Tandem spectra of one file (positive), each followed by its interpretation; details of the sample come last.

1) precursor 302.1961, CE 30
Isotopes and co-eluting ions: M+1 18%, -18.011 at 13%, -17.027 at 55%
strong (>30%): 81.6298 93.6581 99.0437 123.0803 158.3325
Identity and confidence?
Ion formula C15H28NO5+; adduct and structure open. This scan alone may not settle the call. Elutes at 280 s.

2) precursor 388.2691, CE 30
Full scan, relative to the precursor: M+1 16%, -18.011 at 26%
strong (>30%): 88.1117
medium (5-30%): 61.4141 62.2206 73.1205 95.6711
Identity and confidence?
Ion formula probably C20H38NO6+. This ion alone may not settle the call. Elutes at 280 s.
Fragment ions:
88.1117 = C5H14N+

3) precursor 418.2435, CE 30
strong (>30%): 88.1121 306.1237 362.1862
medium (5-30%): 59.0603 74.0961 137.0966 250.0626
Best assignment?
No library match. No confident formula. Low-mass fragments fit 88.1121 C5H14N+, 74.0961 C4H12N+, 59.0603 C2H7N2+. The spectrum may be mixed. Elutes at 280 s.

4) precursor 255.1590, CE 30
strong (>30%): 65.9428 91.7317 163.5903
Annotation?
Ion formula probably C14H23O4+. This scan alone may not settle the call. Much of the strong signal is not assigned to this ion. The spectrum may be mixed. Elutes at 280 s.

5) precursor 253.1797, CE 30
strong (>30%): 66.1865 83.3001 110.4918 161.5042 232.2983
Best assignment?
Ion formula C15H25O3+; adduct and structure open. This scan alone may not settle the call. Much of the strong signal is not assigned to this ion. The spectrum may be mixed. Elutes at 280 s.

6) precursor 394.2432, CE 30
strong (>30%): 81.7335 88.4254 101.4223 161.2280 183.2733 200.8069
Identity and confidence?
Ion formula probably C18H36NO8+. This ion alone may not settle the call. Much of the strong signal is not assigned to this ion. The spectrum may be mixed. Elutes at 281 s.

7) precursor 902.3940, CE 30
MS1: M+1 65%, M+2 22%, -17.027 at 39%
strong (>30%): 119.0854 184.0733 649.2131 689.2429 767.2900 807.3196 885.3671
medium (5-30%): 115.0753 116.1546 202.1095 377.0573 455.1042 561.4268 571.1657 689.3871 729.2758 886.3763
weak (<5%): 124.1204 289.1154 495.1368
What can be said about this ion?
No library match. No confident formula. Mass differences fit NH3 to 885.3671. Low-mass fragments fit 119.0854 C9H11+, 115.0753 C6H11O2+. Elutes at 281 s.

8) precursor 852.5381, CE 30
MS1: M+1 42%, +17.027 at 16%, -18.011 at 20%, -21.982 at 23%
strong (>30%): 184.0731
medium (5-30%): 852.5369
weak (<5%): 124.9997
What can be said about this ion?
Ion formula probably C46H79NO11P+. Elutes at 281 s.
Fragment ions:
852.5369 = C46H79NO11P+ precursor
184.0731 = C5H15NO4P+
Structure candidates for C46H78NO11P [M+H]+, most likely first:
0.06 CCCCCC=CCC=CCC=CCCCCC(=O)OCC(COP(=O)([O-])OCC[N+](C)(C)C)OC(=O)CCCC=CCC1C(=O)CC(O)C1C=CC(O)CCCCC
0.04 CCCCCC=CCC=CCC=CCCCCC(=O)OC(COC(=O)CCCC=CCC1C(=O)CC(O)C1C=CC(O)CCCCC)COP(=O)([O-])OCC[N+](C)(C)C
0.90 not listed

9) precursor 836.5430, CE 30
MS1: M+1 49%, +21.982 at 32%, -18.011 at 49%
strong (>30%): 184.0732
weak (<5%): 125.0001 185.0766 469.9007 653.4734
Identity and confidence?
[M+H]+ of C46H78NO10P; a weak lead is CCCc1oc(CCCCCCCCC(=O)OCC(COP(=O)([O-])OCC[N+](C)(C)C)OC(=O)CCCC=CCC=CCC=CCC=CCCCCCO)c(C)c1C or something close to it. Class: Glycerophospholipids. Elutes at 281 s.
Fragment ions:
184.0732 = C5H15NO4P+

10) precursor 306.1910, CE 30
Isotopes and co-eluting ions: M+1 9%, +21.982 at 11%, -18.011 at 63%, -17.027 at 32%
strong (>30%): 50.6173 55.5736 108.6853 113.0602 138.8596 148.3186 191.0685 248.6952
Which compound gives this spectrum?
Ion formula probably C14H28NO6+. This scan alone may not settle the call. Much of the strong signal is not assigned to this ion. Elutes at 281 s.

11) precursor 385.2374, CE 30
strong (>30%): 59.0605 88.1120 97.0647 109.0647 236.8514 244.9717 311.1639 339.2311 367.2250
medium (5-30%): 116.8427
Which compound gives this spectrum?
Ion formula probably C24H33O4+. This scan alone may not settle the call. The spectrum may be mixed. Elutes at 281 s.
Fragment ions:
367.2250 = C24H31O3+ (H2O lost)
339.2311 = C23H31O2+ (CH2O2 lost)
311.1639 = C20H23O3+ (C4H10O lost)
109.0647 = C7H9O+
97.0647 = C6H9O+

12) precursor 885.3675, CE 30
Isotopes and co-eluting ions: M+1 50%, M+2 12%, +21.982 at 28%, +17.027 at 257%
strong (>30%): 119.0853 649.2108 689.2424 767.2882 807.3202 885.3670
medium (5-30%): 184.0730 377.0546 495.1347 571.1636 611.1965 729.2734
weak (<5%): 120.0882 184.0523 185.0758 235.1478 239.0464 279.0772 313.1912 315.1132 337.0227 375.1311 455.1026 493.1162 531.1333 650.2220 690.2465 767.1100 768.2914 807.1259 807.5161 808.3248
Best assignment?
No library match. No confident formula. Mass differences fit C6H6 to 807.3202. Low-mass fragments fit 119.0853 C9H11+. Elutes at 282 s.

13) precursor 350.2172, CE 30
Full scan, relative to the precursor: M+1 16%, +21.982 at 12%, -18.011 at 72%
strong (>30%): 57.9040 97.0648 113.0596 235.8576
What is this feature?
Ion formula probably C16H32NO7+. Elutes at 283 s.
Fragment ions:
113.0596 = C6H9O2+
97.0648 = C6H9O+

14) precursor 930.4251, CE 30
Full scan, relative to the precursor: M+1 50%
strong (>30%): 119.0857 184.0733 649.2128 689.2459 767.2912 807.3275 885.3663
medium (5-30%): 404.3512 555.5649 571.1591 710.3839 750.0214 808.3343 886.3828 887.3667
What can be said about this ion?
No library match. No confident formula. Mass differences fit C2H7N to 885.3663. Low-mass fragments fit 119.0857 C9H11+. Elutes at 283 s.

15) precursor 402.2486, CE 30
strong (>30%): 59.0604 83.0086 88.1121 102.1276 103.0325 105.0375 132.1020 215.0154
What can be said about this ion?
Ion formula probably C20H36NO7+. This ion alone may not settle the call. The spectrum may be mixed. Elutes at 283 s.

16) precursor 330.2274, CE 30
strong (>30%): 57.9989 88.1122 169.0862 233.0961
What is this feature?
Ion formula probably C17H32NO5+. The spectrum may be mixed. Elutes at 283 s.
Fragment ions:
169.0862 = C9H13O3+
88.1122 = C5H14N+

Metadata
Organism: Caenorhabditis elegans
Acquired on: Thermo Orbitrap ID-X Tribrid
Material: whole worms (day 1 adults)
Method: positive mode lipidomics, C18
Time: day 1 adult
Genotype: osm-8(dr170) mutant
Medium: NGM plates with OP50, 51 mM NaCl
Run details: sample source: C.Elegans tissue
Title: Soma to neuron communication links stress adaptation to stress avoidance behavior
